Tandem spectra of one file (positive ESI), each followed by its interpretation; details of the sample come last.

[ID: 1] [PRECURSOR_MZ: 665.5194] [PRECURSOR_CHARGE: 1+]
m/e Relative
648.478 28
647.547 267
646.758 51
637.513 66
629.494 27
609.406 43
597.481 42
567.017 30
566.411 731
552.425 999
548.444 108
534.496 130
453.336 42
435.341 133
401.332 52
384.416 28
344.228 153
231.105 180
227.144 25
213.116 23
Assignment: Ion C37H69N4O6+, likely [M+H]+ of C37H68N4O6; structure open. A better scan would help confirm this. Confidence 0.80. Retention time: 12.4 min.
Peak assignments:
435.341 = C22H47N2O6+
534.496 = C33H64N3O2+
552.425 = C32H58NO6+
597.481 = C34H65N2O6+ (C3H4N2 lost)

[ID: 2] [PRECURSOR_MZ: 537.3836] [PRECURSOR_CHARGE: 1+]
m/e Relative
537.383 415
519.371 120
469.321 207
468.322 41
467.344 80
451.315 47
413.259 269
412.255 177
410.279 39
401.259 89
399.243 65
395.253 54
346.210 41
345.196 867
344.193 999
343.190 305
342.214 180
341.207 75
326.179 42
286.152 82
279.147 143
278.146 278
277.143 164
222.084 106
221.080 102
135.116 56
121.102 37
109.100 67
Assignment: Neutral losses: C5H8 to 469.321. By mass alone: 135.116 C10H15+. Retention time: 12.2 min.

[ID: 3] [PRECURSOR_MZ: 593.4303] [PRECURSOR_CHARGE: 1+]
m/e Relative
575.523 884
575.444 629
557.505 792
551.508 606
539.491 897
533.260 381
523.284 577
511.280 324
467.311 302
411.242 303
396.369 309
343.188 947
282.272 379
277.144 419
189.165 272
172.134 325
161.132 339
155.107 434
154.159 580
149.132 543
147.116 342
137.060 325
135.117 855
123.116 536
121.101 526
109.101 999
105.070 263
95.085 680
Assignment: By mass alone: 161.132 C12H17+, 155.107 C9H15O2+, 154.159 C10H20N+, 149.132 C11H17+, 147.116 C11H15+, 137.060 C8H9O2+, 135.117 C10H15+, 123.116 C9H15+, 121.101 C9H13+, 109.101 C8H13+, 105.070 C8H9+, 95.085 C7H11+. Retention time: 12.3 min.

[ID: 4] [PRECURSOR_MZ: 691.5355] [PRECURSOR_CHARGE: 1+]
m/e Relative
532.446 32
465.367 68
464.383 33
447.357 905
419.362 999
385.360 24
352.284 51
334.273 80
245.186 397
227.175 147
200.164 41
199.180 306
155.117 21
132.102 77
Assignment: Best ion formula, uncertain: C39H71N4O6+. Confidence 0.54. Retention time: 12.3 min.
Peak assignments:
132.102 = C6H14NO2+
199.180 = C11H23N2O+
200.164 = C11H22NO2+
227.175 = C12H23N2O2+
245.186 = C12H25N2O3+
334.273 = C21H36NO2+
352.284 = C21H38NO3+
419.362 = C26H47N2O2+
447.357 = C27H47N2O3+
465.367 = C27H49N2O4+

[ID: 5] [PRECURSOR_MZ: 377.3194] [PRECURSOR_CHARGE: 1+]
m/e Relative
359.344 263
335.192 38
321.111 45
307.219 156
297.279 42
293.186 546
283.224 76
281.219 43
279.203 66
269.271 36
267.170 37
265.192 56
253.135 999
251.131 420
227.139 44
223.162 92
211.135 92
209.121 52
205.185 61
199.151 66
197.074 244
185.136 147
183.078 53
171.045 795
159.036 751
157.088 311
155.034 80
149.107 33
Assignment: Best ion formula, uncertain: C28H41+. A better scan would help confirm this. Much of the strong signal is not assigned to this ion. Retention time: 12.2 min.

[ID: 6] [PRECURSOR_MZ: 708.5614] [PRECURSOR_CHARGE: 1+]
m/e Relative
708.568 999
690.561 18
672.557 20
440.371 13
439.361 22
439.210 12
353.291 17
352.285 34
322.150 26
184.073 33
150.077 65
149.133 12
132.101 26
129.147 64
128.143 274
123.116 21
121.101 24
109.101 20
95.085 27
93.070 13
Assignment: By mass alone: 150.077 C6H8N5+, 128.143 C8H18N+, 123.116 C9H15+, 121.101 C9H13+, 109.101 C8H13+, 95.085 C7H11+. Retention time: 12.3 min.

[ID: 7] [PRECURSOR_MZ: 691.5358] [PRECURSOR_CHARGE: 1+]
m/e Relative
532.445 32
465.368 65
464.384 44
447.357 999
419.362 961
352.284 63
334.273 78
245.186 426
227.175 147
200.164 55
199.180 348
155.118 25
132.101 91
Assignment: Best ion formula, uncertain: C39H71N4O6+. Confidence 0.54. Retention time: 12.2 min.
Peak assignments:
132.101 = C6H14NO2+
199.180 = C11H23N2O+
200.164 = C11H22NO2+
227.175 = C12H23N2O2+
245.186 = C12H25N2O3+
334.273 = C21H36NO2+
352.284 = C21H38NO3+
419.362 = C26H47N2O2+
447.357 = C27H47N2O3+
464.384 = C27H50N3O3+
465.368 = C27H49N2O4+

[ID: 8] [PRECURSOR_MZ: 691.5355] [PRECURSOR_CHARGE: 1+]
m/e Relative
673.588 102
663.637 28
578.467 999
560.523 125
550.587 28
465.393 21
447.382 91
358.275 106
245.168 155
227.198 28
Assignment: Reads as inorganic or metal-containing ion. A better scan would help confirm this. Confidence 0.78. Retention time: 12.3 min.

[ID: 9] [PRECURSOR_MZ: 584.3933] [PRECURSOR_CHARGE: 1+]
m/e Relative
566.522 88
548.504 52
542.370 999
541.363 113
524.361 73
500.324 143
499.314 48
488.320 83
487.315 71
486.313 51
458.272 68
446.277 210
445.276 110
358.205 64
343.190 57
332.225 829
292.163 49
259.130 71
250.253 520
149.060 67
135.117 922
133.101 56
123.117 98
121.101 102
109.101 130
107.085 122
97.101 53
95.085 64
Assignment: By mass alone: 135.117 C10H15+, 133.101 C10H13+, 123.117 C9H15+, 121.101 C9H13+, 109.101 C8H13+, 107.085 C8H11+, 97.101 C7H13+, 95.085 C7H11+. Retention time: 12.3 min.

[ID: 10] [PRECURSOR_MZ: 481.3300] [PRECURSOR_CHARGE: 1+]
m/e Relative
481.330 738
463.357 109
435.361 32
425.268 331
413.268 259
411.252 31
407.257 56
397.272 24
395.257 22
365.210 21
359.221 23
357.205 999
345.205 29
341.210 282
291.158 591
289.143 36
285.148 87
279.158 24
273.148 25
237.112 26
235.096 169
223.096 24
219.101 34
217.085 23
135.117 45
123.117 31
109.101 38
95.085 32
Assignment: Best ion formula, uncertain: C31H45O4+. Confidence 0.88. Retention time: 12.4 min.
Peak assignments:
135.117 = C10H15+
235.096 = C13H15O4+
285.148 = C18H21O3+
291.158 = C17H23O4+
341.210 = C22H29O3+
357.205 = C22H29O4+
407.257 = C27H35O3+ (C4H10O lost)
413.268 = C26H37O4+ (C5H8 lost)
425.268 = C27H37O4+ (C4H8 lost)
481.330 = C31H45O4+ precursor

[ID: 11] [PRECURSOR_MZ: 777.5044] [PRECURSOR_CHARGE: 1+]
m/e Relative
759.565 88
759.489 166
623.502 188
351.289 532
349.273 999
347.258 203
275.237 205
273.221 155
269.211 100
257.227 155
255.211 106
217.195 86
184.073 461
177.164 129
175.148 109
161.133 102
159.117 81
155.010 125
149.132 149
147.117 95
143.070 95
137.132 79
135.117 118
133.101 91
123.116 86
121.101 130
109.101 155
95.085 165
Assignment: By mass alone: 161.133 C12H17+, 149.132 C11H17+, 147.117 C11H15+, 143.070 C7H11O3+, 137.132 C10H17+, 135.117 C10H15+, 133.101 C10H13+, 123.116 C9H15+, 121.101 C9H13+, 109.101 C8H13+, 95.085 C7H11+. Retention time: 12.4 min.

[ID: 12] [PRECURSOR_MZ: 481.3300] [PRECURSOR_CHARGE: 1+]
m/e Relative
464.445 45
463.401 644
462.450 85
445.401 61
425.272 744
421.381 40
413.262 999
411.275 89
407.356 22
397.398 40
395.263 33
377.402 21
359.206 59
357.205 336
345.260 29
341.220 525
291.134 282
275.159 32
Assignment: Best ion formula, uncertain: C31H45O4+. A better scan would help confirm this. Much of the strong signal is not assigned to this ion. Retention time: 12.4 min.

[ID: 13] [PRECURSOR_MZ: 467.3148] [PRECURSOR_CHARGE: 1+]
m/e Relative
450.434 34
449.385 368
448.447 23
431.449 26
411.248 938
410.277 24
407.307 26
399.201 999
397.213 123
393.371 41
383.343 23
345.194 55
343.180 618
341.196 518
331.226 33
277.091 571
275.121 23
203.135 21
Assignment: Best ion formula, uncertain: C30H43O4+. A better scan would help confirm this. Much of the strong signal is not assigned to this ion. Retention time: 12.2 min.

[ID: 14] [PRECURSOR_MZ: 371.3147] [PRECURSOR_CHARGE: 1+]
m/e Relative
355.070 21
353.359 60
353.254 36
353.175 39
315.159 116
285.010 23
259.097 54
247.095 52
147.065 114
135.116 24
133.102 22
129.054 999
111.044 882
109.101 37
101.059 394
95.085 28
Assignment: Likely Di(2-ethylhexyl) adipate, CCCCC(CC)COC(=O)CCCCC(=O)OCC(CC)CCCC (C22H42O4, [M+H]+). Likely class: Fatty Acyls. Confidence 0.74. Retention time: 12.3 min.
Peak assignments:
101.059 = C5H9O2+
111.044 = C6H7O2+
129.054 = C6H9O3+
147.065 = C6H11O4+
Candidates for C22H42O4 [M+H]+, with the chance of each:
Di(2-ethylhexyl) adipate, CCCCC(CC)COC(=O)CCCCC(=O)OCC(CC)CCCC, p=0.74
Dioctyl adipate, CCCCCCCCOC(=O)CCCCC(=O)OCCCCCCCC, p=0.07
something else, p=0.19

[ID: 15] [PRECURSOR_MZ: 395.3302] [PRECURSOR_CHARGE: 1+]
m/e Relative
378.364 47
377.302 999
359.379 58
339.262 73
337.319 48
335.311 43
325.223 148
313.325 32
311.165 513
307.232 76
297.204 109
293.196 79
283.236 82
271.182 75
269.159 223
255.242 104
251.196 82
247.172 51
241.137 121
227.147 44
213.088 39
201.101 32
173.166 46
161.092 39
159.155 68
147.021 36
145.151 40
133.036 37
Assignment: The ion is C28H43O+. A better scan would help confirm this. Much of the strong signal is not assigned to this ion. Retention time: 12.2 min.

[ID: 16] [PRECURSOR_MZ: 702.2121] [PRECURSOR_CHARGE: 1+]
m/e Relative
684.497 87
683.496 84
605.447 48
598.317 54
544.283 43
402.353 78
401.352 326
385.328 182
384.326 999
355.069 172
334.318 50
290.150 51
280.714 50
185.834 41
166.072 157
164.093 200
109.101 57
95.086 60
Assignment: By mass alone: 166.072 C6H8N5O+, 109.101 C8H13+, 95.086 C7H11+. Retention time: 12.3 min.

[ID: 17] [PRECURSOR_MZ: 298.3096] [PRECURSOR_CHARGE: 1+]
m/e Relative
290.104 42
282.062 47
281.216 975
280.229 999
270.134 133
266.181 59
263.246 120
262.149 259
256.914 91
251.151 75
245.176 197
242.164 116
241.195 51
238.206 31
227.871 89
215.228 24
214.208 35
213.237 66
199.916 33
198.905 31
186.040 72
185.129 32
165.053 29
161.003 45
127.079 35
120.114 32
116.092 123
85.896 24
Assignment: Best ion formula, uncertain: C19H40NO+. Much of the strong signal is not assigned to this ion. Retention time: 12.4 min.

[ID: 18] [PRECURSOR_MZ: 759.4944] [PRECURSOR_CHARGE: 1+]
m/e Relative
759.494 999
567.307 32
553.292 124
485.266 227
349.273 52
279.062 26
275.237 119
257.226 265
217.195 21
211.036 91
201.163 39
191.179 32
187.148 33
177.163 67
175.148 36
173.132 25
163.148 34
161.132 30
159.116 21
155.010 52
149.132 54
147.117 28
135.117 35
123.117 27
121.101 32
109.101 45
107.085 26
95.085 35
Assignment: Candidate ion formulas, none certain: C44H72O8P+ 0.37. By mass alone: 173.132 C13H17+, 163.148 C12H19+, 161.132 C12H17+, 159.116 C12H15+, 149.132 C11H17+, 147.117 C11H15+, 135.117 C10H15+, 123.117 C9H15+, 121.101 C9H13+, 109.101 C8H13+, 107.085 C8H11+, 95.085 C7H11+. Retention time: 12.3 min.

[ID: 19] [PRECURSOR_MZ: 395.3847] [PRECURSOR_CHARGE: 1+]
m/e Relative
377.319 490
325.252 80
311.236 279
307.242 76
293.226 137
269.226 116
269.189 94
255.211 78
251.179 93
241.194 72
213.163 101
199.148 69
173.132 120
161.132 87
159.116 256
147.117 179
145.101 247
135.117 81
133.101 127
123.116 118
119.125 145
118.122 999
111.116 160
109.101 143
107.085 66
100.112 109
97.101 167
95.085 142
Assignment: By mass alone: 173.132 C13H17+, 161.132 C12H17+, 159.116 C12H15+, 147.117 C11H15+, 145.101 C11H13+, 135.117 C10H15+, 133.101 C10H13+, 123.116 C9H15+, 118.122 C6H16NO+, 111.116 C8H15+, 109.101 C8H13+, 107.085 C8H11+, 100.112 C6H14N+, 97.101 C7H13+, 95.085 C7H11+. Retention time: 12.4 min.

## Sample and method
Source given for the study: soil microbial community
MS platform: LTQ Orbitrap Velos Pro
Study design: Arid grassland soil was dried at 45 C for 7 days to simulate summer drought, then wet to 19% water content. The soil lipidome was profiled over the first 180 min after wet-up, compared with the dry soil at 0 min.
Sample: material: arid grassland soil; time: 0 min after wet-up; method: LC-MS/MS positive mode, reversed-phase lipidomics; treatment: dry soil, no rewetting
Data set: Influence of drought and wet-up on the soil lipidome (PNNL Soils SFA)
